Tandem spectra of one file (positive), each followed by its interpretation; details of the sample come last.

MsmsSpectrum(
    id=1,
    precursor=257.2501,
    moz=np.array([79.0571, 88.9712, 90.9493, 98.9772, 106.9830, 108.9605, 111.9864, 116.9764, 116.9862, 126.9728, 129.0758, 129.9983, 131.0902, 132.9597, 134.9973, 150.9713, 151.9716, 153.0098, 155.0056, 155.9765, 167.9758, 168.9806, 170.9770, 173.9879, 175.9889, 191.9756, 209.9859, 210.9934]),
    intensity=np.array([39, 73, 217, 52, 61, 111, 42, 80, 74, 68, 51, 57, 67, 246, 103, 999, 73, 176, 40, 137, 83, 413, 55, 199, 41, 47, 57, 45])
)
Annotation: Reads as inorganic or metal-containing ion. (p = 0.80). Retention 101 s.

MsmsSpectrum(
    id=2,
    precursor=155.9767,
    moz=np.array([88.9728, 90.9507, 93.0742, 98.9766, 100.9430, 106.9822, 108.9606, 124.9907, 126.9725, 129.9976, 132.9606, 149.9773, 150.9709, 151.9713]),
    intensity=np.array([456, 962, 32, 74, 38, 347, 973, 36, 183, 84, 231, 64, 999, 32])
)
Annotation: Reads as inorganic or metal-containing ion. (p = 0.80). Retention 102 s.

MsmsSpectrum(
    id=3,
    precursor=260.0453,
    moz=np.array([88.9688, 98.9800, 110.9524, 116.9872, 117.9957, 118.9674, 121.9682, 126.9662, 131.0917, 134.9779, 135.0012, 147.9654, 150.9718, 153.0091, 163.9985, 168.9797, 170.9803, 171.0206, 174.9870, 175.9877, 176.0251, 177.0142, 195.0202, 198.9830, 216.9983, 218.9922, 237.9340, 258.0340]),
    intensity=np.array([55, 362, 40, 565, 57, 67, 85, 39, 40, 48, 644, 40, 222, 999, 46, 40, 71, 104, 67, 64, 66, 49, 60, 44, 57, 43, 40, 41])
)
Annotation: No annotation. Retention 102 s.

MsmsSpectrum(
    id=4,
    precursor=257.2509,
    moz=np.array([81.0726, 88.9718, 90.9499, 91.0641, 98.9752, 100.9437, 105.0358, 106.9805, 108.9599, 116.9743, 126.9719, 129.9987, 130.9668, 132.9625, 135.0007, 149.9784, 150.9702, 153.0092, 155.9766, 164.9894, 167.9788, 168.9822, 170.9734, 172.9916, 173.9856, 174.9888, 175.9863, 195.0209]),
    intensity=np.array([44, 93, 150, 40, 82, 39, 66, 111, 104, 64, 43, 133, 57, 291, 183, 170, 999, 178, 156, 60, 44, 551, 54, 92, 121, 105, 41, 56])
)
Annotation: Reads as inorganic or metal-containing ion. (p = 0.80). Retention 103 s.

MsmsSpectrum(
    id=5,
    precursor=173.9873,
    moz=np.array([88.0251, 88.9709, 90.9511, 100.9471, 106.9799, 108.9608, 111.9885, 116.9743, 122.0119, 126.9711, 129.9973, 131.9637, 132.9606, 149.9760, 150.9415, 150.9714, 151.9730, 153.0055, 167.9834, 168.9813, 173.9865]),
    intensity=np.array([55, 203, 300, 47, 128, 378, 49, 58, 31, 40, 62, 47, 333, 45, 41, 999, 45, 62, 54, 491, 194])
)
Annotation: Reads as inorganic or metal-containing ion. (p = 0.80). Retention 104 s.

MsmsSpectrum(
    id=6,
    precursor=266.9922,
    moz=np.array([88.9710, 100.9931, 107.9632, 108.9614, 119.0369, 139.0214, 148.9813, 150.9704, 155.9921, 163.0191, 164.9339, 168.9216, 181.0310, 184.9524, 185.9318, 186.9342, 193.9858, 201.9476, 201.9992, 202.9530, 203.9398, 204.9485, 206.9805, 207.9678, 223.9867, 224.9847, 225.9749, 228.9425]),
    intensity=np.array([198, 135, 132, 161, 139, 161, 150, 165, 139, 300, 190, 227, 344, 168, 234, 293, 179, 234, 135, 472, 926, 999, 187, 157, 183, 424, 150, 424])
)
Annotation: Mass differences fit HNCO to 223.9867. Retention 104 s.

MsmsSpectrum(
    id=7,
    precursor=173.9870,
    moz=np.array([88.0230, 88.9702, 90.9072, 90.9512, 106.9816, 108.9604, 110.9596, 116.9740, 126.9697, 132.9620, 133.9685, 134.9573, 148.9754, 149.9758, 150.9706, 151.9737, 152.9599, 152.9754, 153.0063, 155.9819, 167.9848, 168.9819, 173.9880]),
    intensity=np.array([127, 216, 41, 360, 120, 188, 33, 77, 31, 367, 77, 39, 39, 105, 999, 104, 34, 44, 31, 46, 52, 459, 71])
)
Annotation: Reads as inorganic or metal-containing ion. (p = 0.80). Retention 105 s.

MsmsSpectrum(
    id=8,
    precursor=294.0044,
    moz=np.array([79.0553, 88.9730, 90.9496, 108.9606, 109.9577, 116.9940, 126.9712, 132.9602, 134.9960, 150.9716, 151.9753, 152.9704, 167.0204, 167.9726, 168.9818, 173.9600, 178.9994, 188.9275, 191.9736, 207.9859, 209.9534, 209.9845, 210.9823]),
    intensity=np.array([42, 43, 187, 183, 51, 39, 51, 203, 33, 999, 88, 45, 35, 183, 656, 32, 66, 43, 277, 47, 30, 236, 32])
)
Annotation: Reads as inorganic or metal-containing ion. (p = 0.80). Retention 105 s.

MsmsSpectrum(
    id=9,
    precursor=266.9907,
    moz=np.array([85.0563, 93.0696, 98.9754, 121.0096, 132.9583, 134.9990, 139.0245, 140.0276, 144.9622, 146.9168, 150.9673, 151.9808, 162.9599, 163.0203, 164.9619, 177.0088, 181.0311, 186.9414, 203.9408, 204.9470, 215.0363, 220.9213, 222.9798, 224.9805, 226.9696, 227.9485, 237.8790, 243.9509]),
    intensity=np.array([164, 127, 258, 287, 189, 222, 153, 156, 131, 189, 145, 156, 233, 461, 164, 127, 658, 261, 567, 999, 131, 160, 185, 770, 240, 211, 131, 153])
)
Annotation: Mass differences fit C2H2O to 224.9805. Retention 105 s.

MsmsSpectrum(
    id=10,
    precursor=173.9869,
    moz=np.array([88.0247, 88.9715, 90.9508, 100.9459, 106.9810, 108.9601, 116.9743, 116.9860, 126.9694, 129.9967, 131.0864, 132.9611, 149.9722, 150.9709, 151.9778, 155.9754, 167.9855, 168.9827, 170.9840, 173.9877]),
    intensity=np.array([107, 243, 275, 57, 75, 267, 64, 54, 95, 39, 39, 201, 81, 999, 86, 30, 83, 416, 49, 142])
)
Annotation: Reads as inorganic or metal-containing ion. (p = 0.80). Retention 106 s.

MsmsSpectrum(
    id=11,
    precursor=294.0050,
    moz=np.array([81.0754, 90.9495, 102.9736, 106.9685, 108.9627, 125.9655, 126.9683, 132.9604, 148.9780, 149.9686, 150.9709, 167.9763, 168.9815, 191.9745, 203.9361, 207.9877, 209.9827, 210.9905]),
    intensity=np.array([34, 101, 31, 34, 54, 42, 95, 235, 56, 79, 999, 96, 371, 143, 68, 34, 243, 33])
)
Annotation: Reads as inorganic or metal-containing ion. (p = 0.80). Retention 107 s.

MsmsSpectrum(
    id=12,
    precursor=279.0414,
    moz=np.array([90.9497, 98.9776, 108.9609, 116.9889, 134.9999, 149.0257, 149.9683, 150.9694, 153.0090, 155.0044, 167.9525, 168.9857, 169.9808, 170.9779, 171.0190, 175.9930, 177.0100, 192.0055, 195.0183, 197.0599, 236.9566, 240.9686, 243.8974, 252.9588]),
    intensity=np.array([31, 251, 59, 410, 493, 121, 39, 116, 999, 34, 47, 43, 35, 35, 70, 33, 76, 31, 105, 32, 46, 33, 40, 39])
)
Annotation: Mass differences fit C6H10O5 to 116.9889, C6H12O6 to 98.9776. Retention 107 s.

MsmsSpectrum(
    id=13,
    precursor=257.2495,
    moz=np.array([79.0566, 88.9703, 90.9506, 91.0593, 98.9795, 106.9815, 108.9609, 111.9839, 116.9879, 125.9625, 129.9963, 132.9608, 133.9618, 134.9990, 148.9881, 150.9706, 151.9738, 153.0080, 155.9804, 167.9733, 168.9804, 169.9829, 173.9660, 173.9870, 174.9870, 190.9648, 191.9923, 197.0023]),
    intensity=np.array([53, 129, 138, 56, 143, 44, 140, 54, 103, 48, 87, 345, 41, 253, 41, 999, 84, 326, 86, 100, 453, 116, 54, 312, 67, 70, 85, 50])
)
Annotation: Reads as inorganic or metal-containing ion. (p = 0.80). Retention 107 s.

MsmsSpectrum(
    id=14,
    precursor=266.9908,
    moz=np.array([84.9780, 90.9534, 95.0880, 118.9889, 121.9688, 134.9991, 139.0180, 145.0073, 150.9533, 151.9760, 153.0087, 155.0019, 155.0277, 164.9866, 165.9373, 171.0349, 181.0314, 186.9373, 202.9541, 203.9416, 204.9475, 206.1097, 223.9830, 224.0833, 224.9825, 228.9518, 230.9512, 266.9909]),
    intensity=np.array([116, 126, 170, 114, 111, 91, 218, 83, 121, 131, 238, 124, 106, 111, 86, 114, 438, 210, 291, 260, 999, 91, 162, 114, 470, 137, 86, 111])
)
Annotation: Mass differences fit C2H2O to 224.9825, HNCO to 223.9830. Retention 107 s.

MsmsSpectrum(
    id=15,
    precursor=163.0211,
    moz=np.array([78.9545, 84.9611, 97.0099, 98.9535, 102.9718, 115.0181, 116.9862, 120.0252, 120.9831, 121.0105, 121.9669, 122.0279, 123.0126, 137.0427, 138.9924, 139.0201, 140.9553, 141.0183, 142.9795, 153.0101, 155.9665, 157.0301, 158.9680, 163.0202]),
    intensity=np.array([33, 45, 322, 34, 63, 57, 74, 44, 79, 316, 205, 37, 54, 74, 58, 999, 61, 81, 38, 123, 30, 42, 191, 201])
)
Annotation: Mass differences fit C2H2O to 121.0105. Formula candidates: C9H7OS+ (score 0.73, explains 35%). Under C9H7OS+: main product ions: 121.0105 C7H5S+, 97.0099 C5H5S+. Retention 108 s.

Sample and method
Listed for the study as a whole: Mus musculus, Leishmania major
MS platform: maXis
Project: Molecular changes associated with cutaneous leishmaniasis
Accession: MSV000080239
